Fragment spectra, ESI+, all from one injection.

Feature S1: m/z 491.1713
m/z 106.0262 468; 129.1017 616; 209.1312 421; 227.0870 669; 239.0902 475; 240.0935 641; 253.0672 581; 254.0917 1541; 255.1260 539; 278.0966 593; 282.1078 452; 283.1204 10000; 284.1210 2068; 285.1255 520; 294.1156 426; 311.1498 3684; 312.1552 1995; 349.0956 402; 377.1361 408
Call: Ion formula probably C21H27N6O6S+. Retention 22.3 min.
Peak formulas, by exact mass: 377.1361 C19H17N6O3+ | 283.1204 C15H15N4O2+ | 282.1078 C16H16N3S+ | 278.0966 C13H16N3O2S+

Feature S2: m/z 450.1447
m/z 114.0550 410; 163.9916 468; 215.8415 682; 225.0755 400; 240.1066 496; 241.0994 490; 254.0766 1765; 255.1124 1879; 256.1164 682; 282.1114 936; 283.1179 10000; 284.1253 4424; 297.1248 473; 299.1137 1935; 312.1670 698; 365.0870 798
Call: Ion formula probably C19H24N5O6S+. Retention 23.3 min.
Ranked candidates for C19H23N5O6S [M+H]+: CCCc1nc(C)c2c(=O)[nH]c(-c3cc(S(=O)(=O)NCC(=O)O)ccc3OCC)nn12: 0.13 | something else: 0.87
Peak formulas, by exact mass: 284.1253 C12H18N3O5+ | 283.1179 C14H19O6+ | 254.0766 C16H14OS+• | 240.1066 C12H18NO2S+ | 114.0550 C5H8NO2+

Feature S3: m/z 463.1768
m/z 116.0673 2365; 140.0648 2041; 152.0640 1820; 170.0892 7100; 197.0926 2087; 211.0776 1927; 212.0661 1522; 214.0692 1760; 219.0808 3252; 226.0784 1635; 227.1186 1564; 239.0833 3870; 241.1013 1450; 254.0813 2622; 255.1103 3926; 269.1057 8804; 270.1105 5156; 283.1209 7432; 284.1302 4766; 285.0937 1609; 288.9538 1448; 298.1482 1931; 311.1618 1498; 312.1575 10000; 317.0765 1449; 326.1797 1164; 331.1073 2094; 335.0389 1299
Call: Ion formula probably C20H27N6O5S+. Retention 15.6 min.
Ranked candidates for C20H26N6O5S [M+H]+: CCCc1nc(C)c2c(=O)[nH]c(-c3cc(S(=O)(=O)NCCNC=O)ccc3OCC)nn12 (in silico): 0.11 | something else: 0.89
Peak formulas, by exact mass: 331.1073 C18H13N5O2+• | 312.1575 C14H22N3O5+ | 298.1482 C15H24NO3S+ | 284.1302 C17H18NO3+ | 255.1103 C10H15N4O4+ | 214.0692 C13H12NS+ | 211.0776 C7H11N6S+ | 197.0926 C9H13N2O3+

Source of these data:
Listed for the study as a whole: mouse, rat, dog, Homo sapiens
Mass spectrometer: 6530 QTOF
Material: liver microsomes
Time: 4 hours
Title: sildenafil 5 species in vitro 4 hours data.
